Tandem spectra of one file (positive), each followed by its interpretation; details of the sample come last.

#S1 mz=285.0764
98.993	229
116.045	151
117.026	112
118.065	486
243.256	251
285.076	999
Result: Ion formula probably C16H14ClN2O+. Retention 196 s.

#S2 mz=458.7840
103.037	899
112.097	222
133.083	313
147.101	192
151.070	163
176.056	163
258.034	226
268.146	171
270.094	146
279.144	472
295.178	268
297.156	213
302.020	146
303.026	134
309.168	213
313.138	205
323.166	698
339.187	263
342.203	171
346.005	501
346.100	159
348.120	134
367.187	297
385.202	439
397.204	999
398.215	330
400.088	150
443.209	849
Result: Fragments with one fitting formula: 147.101 C7H15O3+. No confident formula. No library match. Retention 398 s.

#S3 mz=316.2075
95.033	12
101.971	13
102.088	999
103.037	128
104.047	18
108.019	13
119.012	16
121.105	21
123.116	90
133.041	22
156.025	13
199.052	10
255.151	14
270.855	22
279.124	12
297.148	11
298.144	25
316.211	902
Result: Ion formula probably C16H30NO5+. A better scan would help confirm this. Retention 318 s.

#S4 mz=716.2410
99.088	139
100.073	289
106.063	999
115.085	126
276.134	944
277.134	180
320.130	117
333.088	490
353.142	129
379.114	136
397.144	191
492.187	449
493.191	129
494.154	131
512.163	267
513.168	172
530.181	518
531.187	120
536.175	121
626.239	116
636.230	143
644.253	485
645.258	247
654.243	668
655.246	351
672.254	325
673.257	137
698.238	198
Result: Neutral losses: CO2 to 672.254, C8H13NO5 to 513.168. Fragments with one fitting formula: 115.085 C5H11N2O+. No confident formula. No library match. Retention 354 s.

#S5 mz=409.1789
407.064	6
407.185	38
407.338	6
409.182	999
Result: Ion formula probably C16H34KO9+. This ion alone may not settle the call. Retention 331 s.

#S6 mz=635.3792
89.058	32	C4H9O2+ (piece *CCOCCO)
103.039	57	C4H7O3+
131.067	34
132.060	67
133.085	415	C6H13O3+ (piece *CCOCCOCCO)
265.177	49	C16H25O3+
267.186	26
283.170	55	C19H23O2+
293.091	222
294.099	38
309.188	197	C14H29O7+ (piece *CCOCCOCCOCCOCCOCCOCCO)
310.195	30
327.197	89
353.212	137	C16H33O8+ (piece *CCOCCOCCOCCOCCOCCOCCOCCO)
371.226	34	C16H35O9+ (piece *OCCOCCOCCOCCOCCOCCOCCOCCO)
397.250	144
415.253	47	C18H39O10+ (piece *OCCOCCOCCOCCOCCOCCOCCOCCOCCO)
441.260	126
443.279	30
459.275	60	C20H43O11+ (piece *OCCOCCOCCOCCOCCOCCOCCOCCOCCOCCO)
485.297	44	C22H45O11+ (piece *CCOCCOCCOCCOCCOCCOCCOCCOCCOCCOCCO)
503.310	48
529.319	39	C24H49O12+ (piece *CCOCCOCCOCCOCCOCCOCCOCCOCCOCCOCCOCCO)
547.338	56
591.357	119	C26H55O14+
592.355	54
619.319	42
635.382	999	precursor
Result: [M+H]+ of C28H58O15, probably HO-PEG14-OH, OCCOCCOCCOCCOCCOCCOCCOCCOCCOCCOCCOCCOCCOCCO. Likely class: Organooxygen compounds. Estimated probability 0.83. Retention 370 s.
Candidates for C28H58O15 [M+H]+, with the chance of each: 0.83 HO-PEG14-OH, OCCOCCOCCOCCOCCOCCOCCOCCOCCOCCOCCOCCOCCOCCO | 0.17 something else

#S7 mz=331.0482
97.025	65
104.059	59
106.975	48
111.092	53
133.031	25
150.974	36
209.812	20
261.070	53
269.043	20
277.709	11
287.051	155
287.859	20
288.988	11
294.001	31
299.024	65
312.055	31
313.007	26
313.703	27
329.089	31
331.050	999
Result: Neutral losses: CH4O to 299.024. Fragments with one fitting formula: 111.092 C6H11N2+. No confident formula. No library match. Retention 97 s.

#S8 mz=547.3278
89.056	79
103.038	23
117.085	28
131.069	27
133.085	999	C6H13O3+ (piece *CCOCCOCCO)
134.090	51
177.112	84	C8H17O4+ (piece *CCOCCOCCOCCO)
265.162	40	C12H25O6+ (piece *CCOCCOCCOCCOCCOCCO)
267.172	18
283.176	159
309.187	126	C14H29O7+ (piece *CCOCCOCCOCCOCCOCCOCCO)
310.208	25
311.203	25
327.200	129	C14H31O8+ (piece *OCCOCCOCCOCCOCCOCCOCCO)
328.205	26
353.209	136
371.229	111
372.222	35
397.251	43
415.248	60
416.245	22
441.265	32
459.278	81	C20H43O11+ (piece *OCCOCCOCCOCCOCCOCCOCCOCCOCCOCCO)
460.282	23
486.247	19
503.305	225	C22H47O12+
504.312	75
547.330	821	precursor
Result: [M+H]+ of C24H50O13, probably dodecaethylene glycol, OCCOCCOCCOCCOCCOCCOCCOCCOCCOCCOCCOCCO. Likely class: Organooxygen compounds. Estimated probability 0.79. Retention 359 s.
Candidates for C24H50O13 [M+H]+, with the chance of each: 0.79 dodecaethylene glycol, OCCOCCOCCOCCOCCOCCOCCOCCOCCOCCOCCOCCO | 0.21 something else

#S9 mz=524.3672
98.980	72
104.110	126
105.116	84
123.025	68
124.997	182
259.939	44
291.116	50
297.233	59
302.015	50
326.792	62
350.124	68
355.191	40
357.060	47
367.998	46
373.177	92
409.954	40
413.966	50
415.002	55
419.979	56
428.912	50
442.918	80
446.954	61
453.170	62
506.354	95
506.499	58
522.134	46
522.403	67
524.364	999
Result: Ion formula probably C26H55NO7P+. Retention 455 s.

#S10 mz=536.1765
99.087	365
100.074	82
106.064	543	C7H8N+
114.034	267
115.049	409	C4H7N2O2+
116.055	30
118.061	68	C3H8N3O2+
128.052	46	C6H10NS+
132.050	88
143.081	999	C6H11N2O2+
144.083	101
160.040	100	C9H6NO2+
274.118	77
275.119	29
304.107	38
305.093	26
320.131	25
333.090	137	C16H17N2O4S+
348.095	29
350.117	680
351.120	178
352.118	36
359.058	39
376.091	48
394.105	150	C17H20N3O6S+
395.104	35
398.071	44
474.174	125
Result: Ion formula probably C23H30N5O8S+. Estimated probability 0.65. Retention 430 s.
Candidates for C23H29N5O8S [M+H]+, with the chance of each: 0.35 CCN1CCN(C(=O)NC(C(=O)NC(C(=O)O)C2NC(C(=O)O)C(C)(C)S2)c2ccccc2)C(=O)C1=O | 0.15 CCN(CCNC(=O)NC(C(=O)NC1C(=O)N2C1SC(C)(C)C2C(=O)O)c1ccccc1)C(=O)C(=O)O | 0.50 something else

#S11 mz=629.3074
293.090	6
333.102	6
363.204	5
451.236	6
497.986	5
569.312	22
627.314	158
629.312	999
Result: Ion formula probably C26H54KO14+. This ion alone may not settle the call. Retention 368 s.

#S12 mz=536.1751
99.088	932
100.076	252	C5H10NO+
101.072	25
106.064	999	C7H8N+
107.064	109	C3H11N2S+
114.024	127
115.083	136
116.087	22
117.094	23
118.064	40
143.071	22
160.038	35
276.133	35
292.124	90	C9H18N5O6+
297.057	23
305.113	29
316.066	20
320.122	86
333.122	44
350.116	648	C16H20N3O4S+
351.119	127
352.108	28
358.172	21
474.181	294	C22H28N5O5S+
475.185	72
476.182	32
517.280	22
534.118	22
Result: Likely formula C23H29N5O8S ([M+H]+, ion C23H30N5O8S+). Estimated probability 0.83. Retention 396 s.
Candidates for C23H29N5O8S [M+H]+, with the chance of each: 0.55 CCN(CCNC(=O)NC(C(=O)NC1C(=O)N2C1SC(C)(C)C2C(=O)O)c1ccccc1)C(=O)C(=O)O | 0.19 CCN1CCN(C(=O)NC(C(=O)NC(C(=O)O)C2NC(C(=O)O)C(C)(C)S2)c2ccccc2)C(=O)C1=O | 0.26 something else

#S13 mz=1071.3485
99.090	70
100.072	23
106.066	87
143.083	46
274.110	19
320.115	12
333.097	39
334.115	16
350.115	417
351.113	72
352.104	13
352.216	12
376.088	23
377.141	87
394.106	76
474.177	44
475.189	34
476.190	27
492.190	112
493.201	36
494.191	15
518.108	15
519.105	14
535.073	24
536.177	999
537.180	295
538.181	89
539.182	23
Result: Ion formula probably C46H59N10O16S2+. Some main peaks are unassigned, so the spectrum may be mixed. Retention 408 s.

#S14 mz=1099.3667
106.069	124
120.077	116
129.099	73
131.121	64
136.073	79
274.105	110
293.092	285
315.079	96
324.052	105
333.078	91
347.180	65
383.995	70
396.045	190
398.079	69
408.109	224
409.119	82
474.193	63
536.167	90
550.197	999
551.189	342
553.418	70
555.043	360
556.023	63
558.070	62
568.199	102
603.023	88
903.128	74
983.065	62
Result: No confident formula. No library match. Retention 440 s.

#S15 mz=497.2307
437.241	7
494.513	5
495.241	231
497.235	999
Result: Ion formula probably C20H42KO11+. This ion alone may not settle the call. Retention 352 s.

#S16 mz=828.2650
100.093	56
106.066	153
110.069	56
116.048	50
121.073	50
132.075	83
151.090	57
207.105	47
292.096	56	C18H14NO3+
293.097	999	C22H13O+
294.096	179	C14H16NO6+
305.153	51	C21H21O2+
319.271	52
343.207	45
352.095	51	C23H14NO3+
358.153	50
366.139	44	C14H24NO10+
451.181	44	C19H31O12+
474.184	111	C25H30O9+•
480.189	56	C16H34NO15+
519.224	45
523.320	52
536.190	227	C29H30NO9+
537.177	214
635.310	54
711.254	49
751.348	44
797.422	51
Result: Ion formula probably C40H46NO18+. Estimated probability 0.61. Retention 413 s.

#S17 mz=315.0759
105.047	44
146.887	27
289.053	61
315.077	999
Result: Ion formula probably C10H16N2NaO8+. A better scan would help confirm this. Retention 247 s.

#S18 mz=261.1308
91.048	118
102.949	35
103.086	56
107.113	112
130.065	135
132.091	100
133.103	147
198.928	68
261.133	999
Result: Fragments with one fitting formula: 103.086 C4H11N2O+. No confident formula. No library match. Retention 255 s.

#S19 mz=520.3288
89.055	13
117.088	11
131.069	19
133.085	312	C6H13O3+ (piece *CCOCCOCCO)
134.084	19
177.112	32
265.164	13
283.173	44	C12H27O7+ (piece *OCCOCCOCCOCCOCCOCCO)
309.189	49
327.202	36
353.214	39
371.227	45	C16H35O9+ (piece *OCCOCCOCCOCCOCCOCCOCCOCCO)
397.244	24
415.254	74
459.279	95	C20H43O11+ (piece *OCCOCCOCCOCCOCCOCCOCCOCCOCCOCCO)
460.286	28
485.291	10
503.306	999	C22H47O12+
504.308	185
505.311	43
520.330	145	precursor
Result: [M+NH4]+ of C22H46O12, probably undecaethylene glycol, OCCOCCOCCOCCOCCOCCOCCOCCOCCOCCOCCO. Likely class: Organooxygen compounds. Estimated probability 0.84. Retention 351 s.
Candidates for C22H46O12 [M+NH4]+, with the chance of each: 0.84 undecaethylene glycol, OCCOCCOCCOCCOCCOCCOCCOCCOCCOCCOCCO | 0.16 something else

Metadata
Species: Homo sapiens
MS platform: micrOTOF-Q II
Study design: Metabolomics and lipidomics of cells infected with SARS-CoV-2 to find biomarkers of the inflammatory condition.
Method: HPLC-MS, micrOTOF-Q II
Data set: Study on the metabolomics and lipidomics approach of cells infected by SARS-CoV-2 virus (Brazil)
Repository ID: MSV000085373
